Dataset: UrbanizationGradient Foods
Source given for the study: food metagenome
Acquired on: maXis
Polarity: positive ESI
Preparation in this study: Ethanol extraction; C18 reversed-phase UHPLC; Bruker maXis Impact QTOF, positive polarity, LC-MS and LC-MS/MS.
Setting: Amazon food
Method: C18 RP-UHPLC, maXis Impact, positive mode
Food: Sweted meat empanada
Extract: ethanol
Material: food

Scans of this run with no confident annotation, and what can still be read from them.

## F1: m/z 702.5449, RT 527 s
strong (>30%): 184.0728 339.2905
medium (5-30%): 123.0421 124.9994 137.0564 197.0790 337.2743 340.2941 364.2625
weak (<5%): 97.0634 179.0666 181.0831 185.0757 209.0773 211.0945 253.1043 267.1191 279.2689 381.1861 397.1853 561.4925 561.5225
Tentative composition C39H77NO7P+. Likely class: Glycerophospholipids.
Peak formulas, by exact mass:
  124.9994 C2H6O4P+
  184.0728 C5H15NO4P+
  337.2743 C21H37O3+
  339.2905 C21H39O3+
  561.5225 C37H69O3+

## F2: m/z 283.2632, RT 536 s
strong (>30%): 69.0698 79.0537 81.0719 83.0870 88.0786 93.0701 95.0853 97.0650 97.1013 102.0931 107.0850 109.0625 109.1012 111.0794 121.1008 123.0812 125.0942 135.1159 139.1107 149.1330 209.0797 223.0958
C18H35O2+; most likely C18H34O2 as [M+H]+. No structure assigned.
Peak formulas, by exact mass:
  69.0698 C5H9+
  79.0537 C6H7+
  93.0701 C7H9+
  95.0853 C7H11+
  97.0650 C6H9O+
  97.1013 C7H13+
  107.0850 C8H11+
  109.1012 C8H13+
  111.0794 C7H11O+
  121.1008 C9H13+
  135.1159 C10H15+
  139.1107 C9H15O+
  149.1330 C11H17+

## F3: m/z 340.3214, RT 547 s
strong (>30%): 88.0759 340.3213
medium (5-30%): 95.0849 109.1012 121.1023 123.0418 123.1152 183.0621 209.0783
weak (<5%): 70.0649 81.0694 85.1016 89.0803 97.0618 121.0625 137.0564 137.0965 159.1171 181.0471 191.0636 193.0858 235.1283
Ion formula C21H42NO2+; adduct and structure open. A better scan would help confirm this.
Peak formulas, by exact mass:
  70.0649 C4H8N+
  85.1016 C6H13+
  88.0759 C4H10NO+
  95.0849 C7H11+
  109.1012 C8H13+
  159.1171 C12H15+
  340.3213 C21H42NO2+ (precursor)

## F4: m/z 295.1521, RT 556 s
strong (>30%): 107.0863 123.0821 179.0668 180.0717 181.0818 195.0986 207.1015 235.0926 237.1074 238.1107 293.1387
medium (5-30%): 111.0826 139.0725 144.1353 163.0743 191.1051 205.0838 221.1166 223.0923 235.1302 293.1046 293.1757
Mass differences fit C2H4O2 to 235.1302. Low-mass fragments fit 107.0863 C8H11+.

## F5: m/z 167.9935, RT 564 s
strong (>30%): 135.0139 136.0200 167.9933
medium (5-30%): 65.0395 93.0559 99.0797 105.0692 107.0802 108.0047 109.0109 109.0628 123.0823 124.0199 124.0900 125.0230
C7H6NS2+; most likely C7H5NS2 as [M+H]+. No structure assigned. This spectrum alone may not be enough to confirm it.
Peak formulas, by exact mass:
  109.0109 C6H5S+ (loss of CHNS)
  135.0139 C7H5NS+•
  167.9933 C7H6NS2+ (precursor)
Candidates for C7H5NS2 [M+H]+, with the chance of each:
  2-Mercaptobenzothiazole, Sc1nc2ccccc2s1 (35%)
  something else (65%)

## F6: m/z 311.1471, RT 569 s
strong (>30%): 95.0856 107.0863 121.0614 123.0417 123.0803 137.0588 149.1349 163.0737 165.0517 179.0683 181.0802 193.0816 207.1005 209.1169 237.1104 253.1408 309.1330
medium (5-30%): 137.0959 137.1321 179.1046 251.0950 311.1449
Tentative composition C14H24NaO6+.
Peak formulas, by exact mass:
  95.0856 C7H11+
  107.0863 C8H11+
  121.0614 C6H10NaO+
  137.0588 C8H9O2+
  137.0959 C9H13O+
  137.1321 C10H17+
  163.0737 C8H12NaO2+
  165.0517 C7H10NaO3+
  179.0683 C8H12NaO3+
  179.1046 C9H16NaO2+
  207.1005 C12H15O3+
  209.1169 C12H17O3+
  253.1408 C12H22NaO4+ (loss of C2H2O2)
  311.1449 C14H24NaO6+ (precursor)

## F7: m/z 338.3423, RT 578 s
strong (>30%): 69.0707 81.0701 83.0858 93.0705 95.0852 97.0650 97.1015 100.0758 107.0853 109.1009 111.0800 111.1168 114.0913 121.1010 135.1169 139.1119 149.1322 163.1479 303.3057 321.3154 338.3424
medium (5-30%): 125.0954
C22H44NO+; most likely C22H43NO as [M+H]+. No structure assigned. Likely class: Fatty Acyls.
Peak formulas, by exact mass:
  69.0707 C5H9+
  81.0701 C6H9+
  83.0858 C6H11+
  93.0705 C7H9+
  95.0852 C7H11+
  97.0650 C6H9O+
  97.1015 C7H13+
  100.0758 C5H10NO+
  107.0853 C8H11+
  109.1009 C8H13+
  111.0800 C7H11O+
  111.1168 C8H15+
  114.0913 C6H12NO+
  121.1010 C9H13+
  125.0954 C8H13O+
  135.1169 C10H15+
  139.1119 C9H15O+
  149.1322 C11H17+
  163.1479 C12H19+
  303.3057 C22H39+ (loss of H2O + NH3)
  321.3154 C22H41O+ (loss of NH3)
  338.3424 C22H44NO+ (precursor)

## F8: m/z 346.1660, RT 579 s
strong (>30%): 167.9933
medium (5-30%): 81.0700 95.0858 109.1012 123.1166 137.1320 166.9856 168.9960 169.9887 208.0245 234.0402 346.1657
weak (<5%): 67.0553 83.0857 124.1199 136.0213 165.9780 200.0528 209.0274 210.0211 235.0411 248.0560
Tentative composition C19H24NO5+. This spectrum alone may not be enough to confirm it.
Peak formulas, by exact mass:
  81.0700 C6H9+
  95.0858 C7H11+
  109.1012 C8H13+
  123.1166 C9H15+
  137.1320 C10H17+
  208.0245 C9H6NO5+
  234.0402 C11H8NO5+
  346.1657 C19H24NO5+ (precursor)

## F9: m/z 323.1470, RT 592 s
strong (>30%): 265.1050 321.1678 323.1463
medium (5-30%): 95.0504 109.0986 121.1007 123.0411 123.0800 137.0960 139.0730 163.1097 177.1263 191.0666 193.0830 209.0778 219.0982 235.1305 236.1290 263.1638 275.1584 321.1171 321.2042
Tentative composition C15H24NaO6+.
Peak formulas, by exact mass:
  121.1007 C9H13+
  137.0960 C9H13O+
  139.0730 C6H12NaO2+
  163.1097 C9H16NaO+
  177.1263 C12H17O+
  191.0666 C9H12NaO3+
  193.0830 C9H14NaO3+
  219.0982 C11H16NaO3+
  235.1305 C12H20NaO3+ (loss of C3H4O3)
  265.1050 C12H18NaO5+ (loss of C3H6O)
  323.1463 C15H24NaO6+ (precursor)

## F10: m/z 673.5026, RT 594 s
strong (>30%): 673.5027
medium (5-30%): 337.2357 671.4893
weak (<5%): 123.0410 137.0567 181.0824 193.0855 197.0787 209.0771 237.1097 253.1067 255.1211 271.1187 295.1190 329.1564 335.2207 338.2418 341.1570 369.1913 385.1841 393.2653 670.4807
Tentative composition C39H70NaO7+.

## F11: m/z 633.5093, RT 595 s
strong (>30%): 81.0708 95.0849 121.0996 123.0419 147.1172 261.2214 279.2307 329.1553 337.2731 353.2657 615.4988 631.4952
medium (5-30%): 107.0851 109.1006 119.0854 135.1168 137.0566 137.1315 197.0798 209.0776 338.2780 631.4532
Tentative composition C39H69O6+.
Peak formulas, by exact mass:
  95.0849 C7H11+
  107.0851 C8H11+
  109.1006 C8H13+
  119.0854 C9H11+
  135.1168 C10H15+
  137.1315 C10H17+
  147.1172 C11H15+
  197.0798 C10H13O4+
  261.2214 C18H29O+
  279.2307 C18H31O2+
  337.2731 C21H37O3+
  615.4988 C39H67O5+ (loss of H2O)

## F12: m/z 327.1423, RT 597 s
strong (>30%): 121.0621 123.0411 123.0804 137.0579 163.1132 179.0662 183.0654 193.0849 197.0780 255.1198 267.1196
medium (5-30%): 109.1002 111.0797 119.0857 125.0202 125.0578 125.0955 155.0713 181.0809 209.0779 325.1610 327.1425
Tentative composition C14H24NaO7+. This spectrum alone may not be enough to confirm it.
Peak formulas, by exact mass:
  109.1002 C8H13+
  111.0797 C7H11O+
  119.0857 C9H11+
  121.0621 C6H10NaO+
  125.0202 C4H6NaO3+
  125.0578 C5H10NaO2+
  125.0955 C8H13O+
  137.0579 C6H10NaO2+
  183.0654 C9H11O4+
  193.0849 C11H13O3+
  197.0780 C8H14NaO4+
  255.1198 C11H20NaO5+ (loss of C3H4O2)
  267.1196 C12H20NaO5+ (loss of C2H4O2)
  327.1425 C14H24NaO7+ (precursor)

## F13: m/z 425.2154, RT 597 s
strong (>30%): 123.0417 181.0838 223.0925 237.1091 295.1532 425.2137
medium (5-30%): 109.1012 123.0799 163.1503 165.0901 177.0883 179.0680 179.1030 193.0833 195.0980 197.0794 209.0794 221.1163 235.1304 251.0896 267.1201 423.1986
C20H34NaO8+; most likely C20H34O8 as [M+Na]+. No structure assigned.
Peak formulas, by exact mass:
  109.1012 C8H13+
  165.0901 C10H13O2+
  177.0883 C9H14NaO2+
  179.0680 C8H12NaO3+
  179.1030 C9H16NaO2+
  181.0838 C8H14NaO3+
  193.0833 C9H14NaO3+
  195.0980 C9H16NaO3+
  197.0794 C10H13O4+
  221.1163 C13H17O3+
  223.0925 C10H16NaO4+
  235.1304 C12H20NaO3+
  237.1091 C11H18NaO4+
  251.0896 C11H16NaO5+
  267.1201 C12H20NaO5+
  295.1532 C16H23O5+
  425.2137 C20H34NaO8+ (precursor)

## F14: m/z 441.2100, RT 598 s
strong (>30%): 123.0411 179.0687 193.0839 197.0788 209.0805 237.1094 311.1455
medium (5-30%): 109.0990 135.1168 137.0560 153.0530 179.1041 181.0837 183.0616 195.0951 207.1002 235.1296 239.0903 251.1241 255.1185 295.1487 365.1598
C20H34NaO9+; most likely C20H34O9 as [M+Na]+. No structure assigned.
Peak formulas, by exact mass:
  135.1168 C10H15+
  153.0530 C6H10NaO3+
  179.1041 C9H16NaO2+
  181.0837 C8H14NaO3+
  183.0616 C7H12NaO4+
  193.0839 C9H14NaO3+
  197.0788 C8H14NaO4+
  207.1002 C12H15O3+
  235.1296 C12H20NaO3+
  237.1094 C11H18NaO4+
  239.0903 C12H15O5+
  251.1241 C12H20NaO4+
  255.1185 C11H20NaO5+
  311.1455 C14H24NaO6+

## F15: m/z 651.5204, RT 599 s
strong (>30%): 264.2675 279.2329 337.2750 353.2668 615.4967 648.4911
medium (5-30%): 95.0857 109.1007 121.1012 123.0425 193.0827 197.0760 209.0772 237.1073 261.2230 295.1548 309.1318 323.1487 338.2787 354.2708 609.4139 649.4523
Tentative composition C39H71O7+. Another ion of the same compound would help confirm this.
